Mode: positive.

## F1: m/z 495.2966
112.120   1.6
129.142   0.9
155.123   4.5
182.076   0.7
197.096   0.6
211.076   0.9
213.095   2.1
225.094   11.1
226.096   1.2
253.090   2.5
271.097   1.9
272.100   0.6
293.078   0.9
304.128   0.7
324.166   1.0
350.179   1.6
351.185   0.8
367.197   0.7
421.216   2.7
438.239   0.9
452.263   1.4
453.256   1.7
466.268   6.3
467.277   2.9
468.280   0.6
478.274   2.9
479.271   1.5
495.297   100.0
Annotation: Likely formula C28H38N4O4 ([M+H]+, ion C28H39N4O4+). Retention time: 2.3 min.

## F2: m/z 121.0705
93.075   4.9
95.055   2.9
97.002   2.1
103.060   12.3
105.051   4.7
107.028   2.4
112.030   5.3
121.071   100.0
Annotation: Precursor loses H2O to 103.060, CO to 93.075. Retention time: 2.4 min.

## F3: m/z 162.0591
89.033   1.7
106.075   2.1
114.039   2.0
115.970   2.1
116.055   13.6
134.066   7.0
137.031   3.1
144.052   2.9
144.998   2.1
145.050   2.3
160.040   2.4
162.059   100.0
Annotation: Tentative composition C6H12NO2S+. A better scan would help confirm this. Retention time: 1.5 min.

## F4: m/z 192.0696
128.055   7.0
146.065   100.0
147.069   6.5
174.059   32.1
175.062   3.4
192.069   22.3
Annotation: Tentative composition C7H14NO3S+. A better scan would help confirm this. Retention time: 2.1 min.

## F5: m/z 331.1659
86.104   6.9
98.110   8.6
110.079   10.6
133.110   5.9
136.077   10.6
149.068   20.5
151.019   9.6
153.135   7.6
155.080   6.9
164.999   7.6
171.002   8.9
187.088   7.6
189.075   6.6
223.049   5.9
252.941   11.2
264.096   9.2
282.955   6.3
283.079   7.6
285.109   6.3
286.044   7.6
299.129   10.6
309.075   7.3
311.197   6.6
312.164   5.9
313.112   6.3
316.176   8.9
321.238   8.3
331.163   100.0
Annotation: Tentative composition C18H23N2O4+. A better scan would help confirm this. Retention time: 2.3 min.

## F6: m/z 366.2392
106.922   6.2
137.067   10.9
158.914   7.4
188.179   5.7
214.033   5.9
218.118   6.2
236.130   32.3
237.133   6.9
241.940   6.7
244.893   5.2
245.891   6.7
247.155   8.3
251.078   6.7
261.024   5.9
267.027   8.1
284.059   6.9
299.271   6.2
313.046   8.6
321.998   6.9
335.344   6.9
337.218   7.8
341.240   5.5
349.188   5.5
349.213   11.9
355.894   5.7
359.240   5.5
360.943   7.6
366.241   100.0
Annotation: Tentative composition C19H32N3O4+. Retention time: 1.8 min.

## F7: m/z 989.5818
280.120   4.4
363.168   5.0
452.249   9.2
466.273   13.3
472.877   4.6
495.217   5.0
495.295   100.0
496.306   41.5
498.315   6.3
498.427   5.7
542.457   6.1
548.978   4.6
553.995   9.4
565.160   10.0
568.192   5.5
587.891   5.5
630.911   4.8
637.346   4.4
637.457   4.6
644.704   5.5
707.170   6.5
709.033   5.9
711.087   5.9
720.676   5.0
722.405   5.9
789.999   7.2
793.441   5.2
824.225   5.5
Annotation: Tentative composition C54H85O16+. Retention time: 2.3 min.
Annotated peaks: 495.217: C32H31O5+; 495.295: C27H43O8+; 565.160: C26H29O14+; 637.346: C30H53O14+; 637.457: C33H65O11+; 793.441: C42H65O14+

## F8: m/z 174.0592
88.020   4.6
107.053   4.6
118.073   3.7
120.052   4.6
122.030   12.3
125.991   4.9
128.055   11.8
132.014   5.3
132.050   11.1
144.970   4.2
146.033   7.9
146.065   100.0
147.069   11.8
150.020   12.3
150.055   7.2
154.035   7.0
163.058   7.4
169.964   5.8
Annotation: Tentative composition C7H12NO2S+. A better scan would help confirm this. Retention time: 2.1 min.

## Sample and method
Species: Homo sapiens
Acquired on: impact
Clinical group: healthy
Material: feces
Time: day 12
Method: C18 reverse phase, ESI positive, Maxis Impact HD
Extract: ethanol-water (9:1)
Dataset: Malawi Legume Study
Tags: Stool, metabolomics
